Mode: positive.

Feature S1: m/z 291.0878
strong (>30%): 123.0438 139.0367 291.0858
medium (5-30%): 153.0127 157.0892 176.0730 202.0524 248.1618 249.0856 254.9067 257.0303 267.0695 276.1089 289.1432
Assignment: Ion C15H15O6+, likely [M+H]+ of C15H14O6; structure open. Much of the strong signal is not assigned to this ion. Observed at 2.0 min.

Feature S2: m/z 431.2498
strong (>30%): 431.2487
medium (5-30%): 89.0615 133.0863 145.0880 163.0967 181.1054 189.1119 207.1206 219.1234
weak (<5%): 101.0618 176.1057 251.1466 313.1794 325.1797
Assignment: By mass alone: 89.0615 C4H9O2+. Possible markers: 89.0615 (polyethylene glycol unit). Formula: undetermined. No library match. Observed at 2.3 min.

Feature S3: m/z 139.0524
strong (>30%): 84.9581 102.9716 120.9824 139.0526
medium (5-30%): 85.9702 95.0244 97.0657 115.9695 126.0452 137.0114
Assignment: Likely inorganic or metal-containing ion. (p = 0.80). Observed at 1.8 min.

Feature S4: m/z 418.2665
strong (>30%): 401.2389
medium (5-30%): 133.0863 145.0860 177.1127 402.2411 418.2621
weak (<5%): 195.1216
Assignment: Ion C17H40NO10+, likely [M+NH4]+ of C17H36O10; structure open. Likely class: Glycerolipids. (p = 0.86). Observed at 2.4 min.
Ranked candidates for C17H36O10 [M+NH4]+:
OCCOCCOCCOCCOCC(O)COCCOCCOCCO (in silico), p=6%
OCCOCCOCCOCCOCCOCC(O)COCCOCCO (in silico), p=5%
none of these, p=89%
Peaks:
m/z 133.0863 C6H13O3+
m/z 145.0860 C7H13O3+
m/z 177.1127 C8H17O4+
m/z 401.2389 C17H37O10+ (loss of NH3)
m/z 418.2621 C17H40NO10+ precursor

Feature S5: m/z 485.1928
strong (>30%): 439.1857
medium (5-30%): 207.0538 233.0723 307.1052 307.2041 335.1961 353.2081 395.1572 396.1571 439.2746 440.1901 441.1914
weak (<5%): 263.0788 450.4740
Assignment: Precursor loses CH2O2 to 439.1857. Tentative formulas, best first: C25H29N2O8+, score 0.49. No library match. Observed at 2.4 min.

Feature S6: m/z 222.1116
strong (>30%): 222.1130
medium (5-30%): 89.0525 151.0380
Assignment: Ion formula C10H17NNaO3+; adduct and structure open. Another ion of the same compound would help confirm this. Observed at 2.1 min.

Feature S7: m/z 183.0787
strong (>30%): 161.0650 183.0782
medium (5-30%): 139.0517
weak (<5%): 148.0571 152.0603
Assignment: Likely inorganic or metal-containing ion. This scan alone may not settle the call. (p = 0.75). Observed at 2.3 min.

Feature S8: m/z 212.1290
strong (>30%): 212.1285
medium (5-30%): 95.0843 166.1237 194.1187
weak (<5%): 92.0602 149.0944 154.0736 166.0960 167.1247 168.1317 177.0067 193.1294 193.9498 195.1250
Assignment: Ion C11H18NO3+, likely [M+H]+ of C11H17NO3; structure open. (p = 0.85). Observed at 2.4 min.
Peaks:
m/z 95.0843 C7H11+
m/z 149.0944 C10H13O+ (loss of CH5NO2)
m/z 166.1237 C10H16NO+ (loss of CH2O2)
m/z 194.1187 C11H16NO2+ (loss of H2O)
m/z 212.1285 C11H18NO3+ precursor

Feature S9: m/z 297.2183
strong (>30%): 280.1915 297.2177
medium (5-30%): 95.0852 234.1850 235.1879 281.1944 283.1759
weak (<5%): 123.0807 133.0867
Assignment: [M+H]+ of C16H28N2O3, probably NCC1CCC(C(=O)NCC2CCC(C(=O)O)CC2)CC1. Likely class: Carboxylic acids and derivatives. (p = 0.72). Observed at 2.1 min.
Ranked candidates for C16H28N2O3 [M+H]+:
NCC1CCC(C(=O)NCC2CCC(C(=O)O)CC2)CC1, p=72%
none of these, p=28%
Peaks:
m/z 95.0852 C7H11+
m/z 123.0807 C8H11O+
m/z 234.1850 C15H24NO+ (loss of CH5NO2)
m/z 280.1915 C16H26NO3+ (loss of NH3)
m/z 297.2177 C16H29N2O3+ precursor

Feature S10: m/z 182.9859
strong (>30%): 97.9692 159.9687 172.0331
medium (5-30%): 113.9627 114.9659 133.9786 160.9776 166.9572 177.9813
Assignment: Likely inorganic or metal-containing ion. (p = 0.80). Observed at 1.7 min.

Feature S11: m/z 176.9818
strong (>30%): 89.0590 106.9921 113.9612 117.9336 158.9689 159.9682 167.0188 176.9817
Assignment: Best ion formula, uncertain: C6H2NaO5+. Another ion of the same compound would help confirm this. Observed at 1.7 min.

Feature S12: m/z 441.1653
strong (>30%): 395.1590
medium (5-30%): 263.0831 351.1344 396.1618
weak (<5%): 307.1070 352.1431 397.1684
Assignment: Precursor loses CH2O2 to 395.1590. Tentative formulas, best first: C23H25N2O7+, score 0.69. If right, neutral C23H24N2O7, [M+H]+. Under C23H25N2O7+: fragments: 395.1590 C22H23N2O5+, 351.1344 C20H19N2O4+, 307.1070 C18H15N2O3+. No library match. Observed at 2.2 min.

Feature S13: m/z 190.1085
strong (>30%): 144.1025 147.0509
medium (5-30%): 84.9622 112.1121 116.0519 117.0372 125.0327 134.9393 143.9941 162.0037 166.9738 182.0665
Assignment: Precursor loses CH2O2 to 144.1025. By mass alone: 112.1121 C7H14N+. Formula: undetermined. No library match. Observed at 2.0 min.

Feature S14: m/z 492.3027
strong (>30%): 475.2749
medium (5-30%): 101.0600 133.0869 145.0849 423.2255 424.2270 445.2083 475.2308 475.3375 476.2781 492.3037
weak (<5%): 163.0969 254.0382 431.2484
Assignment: Best ion formula, uncertain: C20H46NO12+. (p = 0.68). Observed at 2.4 min.
Ranked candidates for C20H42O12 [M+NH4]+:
OCC(O)COCCOCCOCCOCCOCCOCCOCCOCC(O)CO (in silico), p=5%
OCCOCCOCCOCC(O)COCCOCC(O)COCCOCCOCCO (in silico), p=3%
OCCOCC(COCCOCCOCCOCC(COCCO)OCCO)OCCO (in silico), p=3%
none of these, p=89%
Peaks:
m/z 101.0600 C5H9O2+
m/z 133.0869 C6H13O3+
m/z 145.0849 C7H13O3+
m/z 163.0969 C7H15O4+
m/z 431.2484 C18H39O11+ (loss of C2H7NO)
m/z 475.2749 C20H43O12+ (loss of NH3)
m/z 492.3037 C20H46NO12+ precursor

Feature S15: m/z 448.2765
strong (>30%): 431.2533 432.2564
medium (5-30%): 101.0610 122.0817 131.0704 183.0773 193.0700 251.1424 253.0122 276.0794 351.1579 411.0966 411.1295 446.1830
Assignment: Precursor loses NH3 to 431.2533. Formula: undetermined. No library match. Observed at 2.3 min.

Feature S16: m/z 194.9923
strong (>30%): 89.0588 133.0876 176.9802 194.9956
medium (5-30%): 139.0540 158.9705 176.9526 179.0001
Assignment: Precursor loses H2O to 176.9802, 2 H2O to 158.9705. Formula: undetermined. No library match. Observed at 1.7 min.

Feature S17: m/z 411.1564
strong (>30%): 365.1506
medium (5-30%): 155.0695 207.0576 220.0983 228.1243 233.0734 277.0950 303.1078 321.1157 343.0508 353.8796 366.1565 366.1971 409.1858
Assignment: Precursor loses CH2O2 to 365.1506. Tentative formulas, best first: C22H23N2O6+, score 0.62. If right, neutral C22H22N2O6, [M+H]+. Under C22H23N2O6+: main product ions: 365.1506 C21H21N2O4+, 321.1157 C20H17O4+, 233.0734 C15H9N2O+, 220.0983 C12H14NO3+, 207.0576 C13H7N2O+, 155.0695 C8H11O3+. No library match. Observed at 2.3 min.

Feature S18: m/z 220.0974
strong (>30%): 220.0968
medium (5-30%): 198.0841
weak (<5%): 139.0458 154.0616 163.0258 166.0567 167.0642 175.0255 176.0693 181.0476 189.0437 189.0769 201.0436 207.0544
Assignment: Best ion formula, uncertain: C12H14NO3+. This scan alone may not settle the call. Observed at 2.3 min.

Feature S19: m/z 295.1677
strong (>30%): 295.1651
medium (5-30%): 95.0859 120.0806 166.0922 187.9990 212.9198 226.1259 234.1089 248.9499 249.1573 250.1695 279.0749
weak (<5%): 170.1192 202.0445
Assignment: Ion C15H23N2O4+, likely [M+H]+ of C15H22N2O4; structure open. This scan alone may not settle the call. (p = 0.75). Observed at 2.0 min.
Peaks:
m/z 95.0859 C7H11+
m/z 120.0806 C8H10N+
m/z 170.1192 C9H16NO2+
m/z 249.1573 C14H21N2O2+ (loss of CH2O2)
m/z 295.1651 C15H23N2O4+ precursor

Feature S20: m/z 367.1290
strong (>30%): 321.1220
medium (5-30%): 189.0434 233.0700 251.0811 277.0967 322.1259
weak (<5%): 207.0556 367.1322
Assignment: Precursor loses CH2O2 to 321.1220. Tentative formulas, best first: C18H18F3N2O3+, score 0.13. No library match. Observed at 2.1 min.

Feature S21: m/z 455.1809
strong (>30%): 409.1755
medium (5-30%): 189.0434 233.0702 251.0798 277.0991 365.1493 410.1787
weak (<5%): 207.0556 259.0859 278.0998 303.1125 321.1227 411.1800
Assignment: Likely metal adduct ion. (p = 0.56). Observed at 2.4 min.

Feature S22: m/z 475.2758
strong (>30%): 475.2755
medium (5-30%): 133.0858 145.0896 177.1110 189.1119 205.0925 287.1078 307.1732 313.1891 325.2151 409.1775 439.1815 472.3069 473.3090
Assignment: Formula: undetermined. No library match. Observed at 2.4 min.

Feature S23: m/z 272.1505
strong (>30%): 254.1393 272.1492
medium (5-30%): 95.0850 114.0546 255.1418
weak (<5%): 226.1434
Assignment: Precursor loses H2O to 254.1393. Tentative formulas, best first: C13H22NO5+, score 0.73. If right, neutral C13H21NO5, [M+H]+. Under C13H22NO5+: assigned ions: 254.1393 C13H20NO4+, 114.0546 C5H8NO2+, 95.0850 C7H11+. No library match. Observed at 2.5 min.

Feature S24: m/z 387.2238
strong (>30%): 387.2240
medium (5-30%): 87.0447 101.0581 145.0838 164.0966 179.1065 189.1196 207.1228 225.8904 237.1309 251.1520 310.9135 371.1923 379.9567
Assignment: By mass alone: 87.0447 C4H7O2+. Formula: undetermined. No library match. Observed at 2.1 min.

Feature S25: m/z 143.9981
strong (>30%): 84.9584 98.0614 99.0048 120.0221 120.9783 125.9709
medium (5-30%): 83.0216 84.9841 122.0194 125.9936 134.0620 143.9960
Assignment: Best ion formula, uncertain: C3H8Cl2NO+. This scan alone may not settle the call. Much of the strong signal is not assigned to this ion. Observed at 1.9 min.

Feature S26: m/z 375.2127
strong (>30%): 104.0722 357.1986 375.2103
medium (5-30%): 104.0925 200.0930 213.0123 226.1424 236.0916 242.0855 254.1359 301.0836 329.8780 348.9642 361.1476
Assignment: By mass alone: 104.0722 C4H10NO2+. Tentative formulas, best first: C17H31N2O7+, score 0.43. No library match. Observed at 2.0 min.

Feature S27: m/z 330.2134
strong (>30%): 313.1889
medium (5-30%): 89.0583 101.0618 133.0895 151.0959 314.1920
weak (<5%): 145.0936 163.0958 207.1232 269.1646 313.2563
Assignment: Best ion formula, uncertain: C13H32NO8+. Another ion of the same compound would help confirm this. (p = 0.90). Observed at 1.9 min.
Peaks:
m/z 89.0583 C4H9O2+
m/z 151.0959 C6H15O4+
m/z 163.0958 C7H15O4+
m/z 313.1889 C13H29O8+ (loss of NH3)

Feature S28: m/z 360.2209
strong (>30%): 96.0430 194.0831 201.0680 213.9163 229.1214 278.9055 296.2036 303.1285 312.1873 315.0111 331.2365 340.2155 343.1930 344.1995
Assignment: Precursor loses NH3 to 343.1930, HF to 340.2155, CH2O2 + H2O to 296.2036. Formula: undetermined. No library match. Observed at 2.0 min.

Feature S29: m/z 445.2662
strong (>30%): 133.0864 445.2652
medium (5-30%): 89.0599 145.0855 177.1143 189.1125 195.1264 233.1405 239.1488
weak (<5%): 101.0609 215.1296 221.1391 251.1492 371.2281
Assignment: Ion C19H41O11+, likely [M+H]+ of C19H40O11; structure open. (p = 0.90). Observed at 2.5 min.
Peaks:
m/z 89.0599 C4H9O2+
m/z 101.0609 C5H9O2+
m/z 133.0864 C6H13O3+
m/z 145.0855 C7H13O3+
m/z 177.1143 C8H17O4+
m/z 189.1125 C9H17O4+
m/z 215.1296 C11H19O4+
m/z 221.1391 C10H21O5+
m/z 233.1405 C11H21O5+
m/z 239.1488 C10H23O6+
m/z 251.1492 C11H23O6+
m/z 371.2281 C16H35O9+ (loss of C3H6O2)
m/z 445.2652 C19H41O11+ precursor

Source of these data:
Sample origin: Homo sapiens
Acquired on: maXis
Extract: ethanol-water 1:1
Material: facial skin swab
Method: C18 reverse phase, ESI positive, maXis
Clinical group: healthy
Data set: Shiseido skin samples
Repository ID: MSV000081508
